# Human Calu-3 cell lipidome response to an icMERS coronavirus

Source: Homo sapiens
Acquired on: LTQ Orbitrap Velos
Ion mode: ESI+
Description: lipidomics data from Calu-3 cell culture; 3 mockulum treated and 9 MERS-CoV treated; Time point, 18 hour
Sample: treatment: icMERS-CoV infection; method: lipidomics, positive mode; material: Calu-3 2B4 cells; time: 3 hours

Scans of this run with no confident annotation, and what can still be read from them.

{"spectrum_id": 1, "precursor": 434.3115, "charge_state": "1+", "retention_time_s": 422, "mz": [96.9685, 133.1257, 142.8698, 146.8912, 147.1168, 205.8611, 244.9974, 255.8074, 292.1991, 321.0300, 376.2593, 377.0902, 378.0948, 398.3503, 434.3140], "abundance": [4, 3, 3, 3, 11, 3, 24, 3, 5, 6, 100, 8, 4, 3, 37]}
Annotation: C23H40N5O3+; most likely C23H39N5O3 as [M+H]+. No structure assigned. A better scan would help confirm this. (p = 0.71)

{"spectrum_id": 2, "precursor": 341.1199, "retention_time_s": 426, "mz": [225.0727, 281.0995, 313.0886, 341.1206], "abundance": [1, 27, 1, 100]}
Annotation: Mass differences fit C2H4O2 to 281.0995. [M+Na]+ of C14H22O8, probably Acetyltriethyl citrate, CCOC(=O)CC(CC(=O)OCC)(OC(C)=O)C(=O)OCC. (p = 0.74).
Structure candidates for C14H22O8 [M+Na]+, most likely first: Acetyltriethyl citrate, CCOC(=O)CC(CC(=O)OCC)(OC(C)=O)C(=O)OCC: 0.74; other: 0.26

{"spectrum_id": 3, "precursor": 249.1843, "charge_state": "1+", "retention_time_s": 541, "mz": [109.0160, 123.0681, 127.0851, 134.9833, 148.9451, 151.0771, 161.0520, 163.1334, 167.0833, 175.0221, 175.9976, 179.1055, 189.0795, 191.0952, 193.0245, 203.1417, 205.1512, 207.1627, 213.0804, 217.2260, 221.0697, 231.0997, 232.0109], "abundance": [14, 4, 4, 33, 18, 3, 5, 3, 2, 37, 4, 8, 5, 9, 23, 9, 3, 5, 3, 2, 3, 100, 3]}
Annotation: The ion is C16H25O2+. A better scan would help confirm this. Much of the strong signal is not assigned to this ion.

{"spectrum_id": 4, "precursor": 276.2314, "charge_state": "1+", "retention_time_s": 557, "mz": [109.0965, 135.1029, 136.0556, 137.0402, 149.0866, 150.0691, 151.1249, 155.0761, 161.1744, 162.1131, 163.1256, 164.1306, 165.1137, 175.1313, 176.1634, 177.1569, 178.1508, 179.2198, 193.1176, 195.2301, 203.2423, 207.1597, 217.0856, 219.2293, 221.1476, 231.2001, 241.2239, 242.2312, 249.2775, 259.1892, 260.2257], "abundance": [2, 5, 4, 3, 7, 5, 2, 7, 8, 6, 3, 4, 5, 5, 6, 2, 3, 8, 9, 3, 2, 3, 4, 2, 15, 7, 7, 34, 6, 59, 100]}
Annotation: The ion is C18H30NO+. A better scan would help confirm this. Much of the strong signal is not assigned to this ion.

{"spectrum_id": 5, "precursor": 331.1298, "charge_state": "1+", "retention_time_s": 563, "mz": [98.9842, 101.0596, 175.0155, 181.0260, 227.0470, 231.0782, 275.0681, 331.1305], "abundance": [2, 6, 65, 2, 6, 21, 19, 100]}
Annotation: Mass differences fit C4H8 to 275.0681. Tentative composition C15H24O6P+. (p = 0.50).
Structure candidates for C15H23O6P [M+H]+, most likely first: CCCCOP(=O)(OCC1(CO)COC1)Oc1ccccc1 (in silico): 0.15; other: 0.85

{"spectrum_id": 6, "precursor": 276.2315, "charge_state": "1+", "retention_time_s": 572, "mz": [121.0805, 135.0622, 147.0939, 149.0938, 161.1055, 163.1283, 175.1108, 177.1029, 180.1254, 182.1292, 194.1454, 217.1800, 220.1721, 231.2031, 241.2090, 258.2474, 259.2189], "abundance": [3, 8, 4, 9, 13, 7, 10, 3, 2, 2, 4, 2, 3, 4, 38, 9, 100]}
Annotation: The ion is C18H30NO+. A better scan would help confirm this. Much of the strong signal is not assigned to this ion.

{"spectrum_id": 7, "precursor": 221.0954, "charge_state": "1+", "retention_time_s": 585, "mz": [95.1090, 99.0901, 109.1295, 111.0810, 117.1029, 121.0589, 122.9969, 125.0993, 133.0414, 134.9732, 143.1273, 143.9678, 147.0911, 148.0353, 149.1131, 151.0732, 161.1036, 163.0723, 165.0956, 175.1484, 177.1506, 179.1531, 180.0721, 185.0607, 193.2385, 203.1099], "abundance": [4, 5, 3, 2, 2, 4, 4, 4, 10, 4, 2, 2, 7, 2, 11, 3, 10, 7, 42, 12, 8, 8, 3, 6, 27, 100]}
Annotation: The ion is C16H13O+. A better scan would help confirm this. Much of the strong signal is not assigned to this ion.

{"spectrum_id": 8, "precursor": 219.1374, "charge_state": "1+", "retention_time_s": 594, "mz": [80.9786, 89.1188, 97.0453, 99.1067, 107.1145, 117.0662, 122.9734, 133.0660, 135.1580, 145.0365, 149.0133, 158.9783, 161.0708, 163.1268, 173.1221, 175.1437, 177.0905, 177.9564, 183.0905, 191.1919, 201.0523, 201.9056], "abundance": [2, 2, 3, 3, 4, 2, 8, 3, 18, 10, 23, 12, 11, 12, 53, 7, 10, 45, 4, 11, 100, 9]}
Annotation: Mass differences fit C3H6 to 177.0905. The ion is C14H19O2+. A better scan would help confirm this. Much of the strong signal is not assigned to this ion.

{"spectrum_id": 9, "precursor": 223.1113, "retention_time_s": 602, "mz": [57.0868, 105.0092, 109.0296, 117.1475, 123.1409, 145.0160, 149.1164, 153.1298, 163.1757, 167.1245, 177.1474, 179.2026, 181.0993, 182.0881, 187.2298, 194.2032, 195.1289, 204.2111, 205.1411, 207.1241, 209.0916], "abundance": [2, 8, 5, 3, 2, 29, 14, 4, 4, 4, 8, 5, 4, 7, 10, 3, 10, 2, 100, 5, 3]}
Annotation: The ion is C16H15O+. A better scan would help confirm this. Much of the strong signal is not assigned to this ion.

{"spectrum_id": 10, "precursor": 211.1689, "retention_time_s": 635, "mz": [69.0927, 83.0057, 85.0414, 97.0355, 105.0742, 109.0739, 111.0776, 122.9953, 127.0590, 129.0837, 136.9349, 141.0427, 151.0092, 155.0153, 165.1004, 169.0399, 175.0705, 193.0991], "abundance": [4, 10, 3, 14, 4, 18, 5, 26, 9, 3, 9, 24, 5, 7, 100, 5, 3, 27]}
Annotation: The ion is C13H23O2+. A better scan would help confirm this. Much of the strong signal is not assigned to this ion.

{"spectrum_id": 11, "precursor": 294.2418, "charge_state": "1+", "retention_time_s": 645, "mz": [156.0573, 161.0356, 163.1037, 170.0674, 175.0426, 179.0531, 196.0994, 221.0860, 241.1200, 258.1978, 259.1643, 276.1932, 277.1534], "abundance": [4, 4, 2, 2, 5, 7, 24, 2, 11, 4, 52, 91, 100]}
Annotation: The ion is C18H32NO2+. A better scan would help confirm this. Much of the strong signal is not assigned to this ion.

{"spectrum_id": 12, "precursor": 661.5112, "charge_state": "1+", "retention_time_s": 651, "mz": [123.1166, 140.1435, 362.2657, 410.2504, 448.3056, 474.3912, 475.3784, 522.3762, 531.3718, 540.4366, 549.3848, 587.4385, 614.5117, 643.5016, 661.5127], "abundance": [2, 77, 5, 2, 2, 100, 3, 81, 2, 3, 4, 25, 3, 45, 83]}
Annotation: Mass differences fit H2O to 643.5016. Low-mass fragments fit 140.1435 C9H18N+. Ranked ion formulas (unconfirmed): C37H70N2NaO6+ 0.10. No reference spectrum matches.

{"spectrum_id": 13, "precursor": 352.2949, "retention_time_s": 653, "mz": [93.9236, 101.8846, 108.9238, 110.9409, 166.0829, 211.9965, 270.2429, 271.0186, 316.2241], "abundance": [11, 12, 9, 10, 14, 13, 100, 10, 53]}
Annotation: Tentative composition C20H38N3O2+. A better scan would help confirm this.

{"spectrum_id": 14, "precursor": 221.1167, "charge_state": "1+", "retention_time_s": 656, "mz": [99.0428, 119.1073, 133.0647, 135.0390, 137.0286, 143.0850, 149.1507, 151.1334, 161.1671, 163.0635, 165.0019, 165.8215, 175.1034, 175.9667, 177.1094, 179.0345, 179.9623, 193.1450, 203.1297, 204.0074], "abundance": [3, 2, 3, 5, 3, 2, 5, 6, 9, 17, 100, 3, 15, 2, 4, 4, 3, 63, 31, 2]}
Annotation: The ion is C13H17O3+. A better scan would help confirm this. Much of the strong signal is not assigned to this ion.

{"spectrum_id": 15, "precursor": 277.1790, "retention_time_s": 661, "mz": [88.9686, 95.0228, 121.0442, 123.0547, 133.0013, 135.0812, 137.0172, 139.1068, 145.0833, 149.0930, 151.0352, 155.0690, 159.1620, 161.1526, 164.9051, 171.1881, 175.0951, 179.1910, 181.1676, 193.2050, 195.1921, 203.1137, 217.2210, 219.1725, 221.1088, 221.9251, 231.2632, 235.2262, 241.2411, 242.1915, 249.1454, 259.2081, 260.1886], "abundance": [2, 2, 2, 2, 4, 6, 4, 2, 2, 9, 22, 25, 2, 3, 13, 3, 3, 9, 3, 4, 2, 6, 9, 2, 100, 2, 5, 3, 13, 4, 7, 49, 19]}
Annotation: The ion is C17H25O3+. A better scan would help confirm this. Much of the strong signal is not assigned to this ion.

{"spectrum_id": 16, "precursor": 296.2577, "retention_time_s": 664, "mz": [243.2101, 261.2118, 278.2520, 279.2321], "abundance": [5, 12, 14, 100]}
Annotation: Mass differences fit NH3 to 279.2321. C18H34NO2+; most likely C18H30O2 as [M+NH4]+. No structure assigned. A better scan would help confirm this. (p = 0.90)
